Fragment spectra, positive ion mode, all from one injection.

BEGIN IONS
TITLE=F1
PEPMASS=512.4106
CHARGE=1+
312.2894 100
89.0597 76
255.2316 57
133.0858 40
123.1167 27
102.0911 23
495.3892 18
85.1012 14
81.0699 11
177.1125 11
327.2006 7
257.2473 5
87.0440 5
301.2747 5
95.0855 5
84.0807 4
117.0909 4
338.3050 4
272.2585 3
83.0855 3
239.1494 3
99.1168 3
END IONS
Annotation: Low-mass fragments fit 133.0858 C6H13O3+, 123.1167 C9H15+, 102.0911 C5H12NO+, 89.0597 C4H9O2+, 85.1012 C6H13+, 81.0699 C6H9+. RT = 6.1 min

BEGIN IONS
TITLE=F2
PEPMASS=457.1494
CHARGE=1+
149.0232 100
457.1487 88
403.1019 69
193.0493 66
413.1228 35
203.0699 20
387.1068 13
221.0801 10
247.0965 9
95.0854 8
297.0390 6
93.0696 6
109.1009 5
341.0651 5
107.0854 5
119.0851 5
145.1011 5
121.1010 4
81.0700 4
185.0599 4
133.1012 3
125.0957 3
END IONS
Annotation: Ranked ion formulas (unconfirmed): C24H25O9+ 0.85. Under C24H25O9+: main product ions: 413.1228 C22H21O8+, 403.1019 C20H19O9+, 387.1068 C20H19O8+, 341.0651 C18H13O7+, 297.0390 C16H9O6+, 247.0965 C14H15O4+, 221.0801 C12H13O4+, 203.0699 C12H11O3+, 193.0493 C10H9O4+, 185.0599 C12H9O2+, 149.0232 C8H5O3+, 145.1011 C11H13+, 121.1010 C9H13+, 119.0851 C9H11+, 109.1009 C8H13+, 107.0854 C8H11+, 95.0854 C7H11+, 93.0696 C7H9+, 81.0700 C6H9+. RT = 5.6 min

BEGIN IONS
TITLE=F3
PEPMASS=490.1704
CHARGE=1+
473.1441 100 C24H25O10+ (loss of NH3)
429.1173 61 C22H21O9+ (loss of C2H7NO)
149.0232 42 C8H5O3+
193.0496 35 C10H9O4+
403.1021 23 C20H19O9+ (loss of C4H9NO)
385.0901 16 C20H17O8+
107.0852 10 C8H11+
119.0852 8 C9H11+
163.1112 7 C11H15O+
81.0701 7 C6H9+
109.1014 7 C8H13+
147.1172 7 C11H15+
125.0953 6 C8H13O+
286.7794 6
191.7751 6
415.1858 6
83.0490 6 C5H7O+
444.8440 6
217.1466 6
109.9116 6
231.7476 5
103.8937 5
END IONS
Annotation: [M+NH4]+ of C24H24O10; a weak lead is O=C1OCCOCCOC(=O)c2ccc(cc2)C(=O)OCCOCCOC(=O)c2ccc1cc2 or something close to it. Confidence 0.51. RT = 5.0 min.
Structure candidates for C24H24O10 [M+NH4]+, most likely first: O=C1OCCOCCOC(=O)c2ccc(cc2)C(=O)OCCOCCOC(=O)c2ccc1cc2: 0.26; O=C1OCCOCCOC(=O)c2cccc(c2)C(=O)OCCOCCOC(=O)c2cccc1c2: 0.04; none of these: 0.70

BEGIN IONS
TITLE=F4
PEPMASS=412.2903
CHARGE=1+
183.1378 100 C11H19O2+
139.1117 44 C9H15O+
89.0596 38 C4H9O2+
377.2521 23 C19H37O7+ (loss of H2O + NH3)
121.1011 22 C9H13+
93.0700 17 C7H9+
81.0699 17 C6H9+
201.1478 15 C11H21O3+
133.0858 14 C6H13O3+
245.1743 13
95.0853 12 C7H11+
99.0440 12 C5H7O2+
289.2003 11
125.0962 9 C8H13O+
79.0542 8 C6H7+
123.0803 8 C8H11O+
107.0853 7 C8H11+
95.0490 6 C6H7O+
89.0545 6
97.0645 5 C6H9O+
83.0490 5 C5H7O+
85.0647 5 C5H9O+
END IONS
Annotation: C19H42NO8+; most likely C19H38O8 as [M+NH4]+. No structure assigned. Confidence 0.76. RT = 3.8 min

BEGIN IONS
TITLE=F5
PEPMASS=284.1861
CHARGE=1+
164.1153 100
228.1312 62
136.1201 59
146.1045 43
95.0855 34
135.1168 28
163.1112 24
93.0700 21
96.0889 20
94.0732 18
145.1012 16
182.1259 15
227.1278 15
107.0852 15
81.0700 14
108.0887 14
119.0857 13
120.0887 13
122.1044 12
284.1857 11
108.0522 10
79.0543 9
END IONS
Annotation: Tentative composition C15H26NO4+. A better scan would help confirm this. Some main peaks are unassigned, so the spectrum may be mixed. RT = 3.5 min

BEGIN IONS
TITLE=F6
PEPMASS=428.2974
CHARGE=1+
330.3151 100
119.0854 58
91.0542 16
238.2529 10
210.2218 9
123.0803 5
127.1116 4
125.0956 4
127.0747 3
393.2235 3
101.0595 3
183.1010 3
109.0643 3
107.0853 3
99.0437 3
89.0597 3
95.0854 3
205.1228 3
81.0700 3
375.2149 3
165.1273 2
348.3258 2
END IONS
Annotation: Low-mass fragments fit 119.0854 C9H11+, 91.0542 C7H7+. RT = 4.4 min

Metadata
Species named by the depositors: Homo sapiens
Acquired on: Q Exactive
Sample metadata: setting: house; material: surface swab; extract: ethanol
Data set: Homechem LCMS data
MassIVE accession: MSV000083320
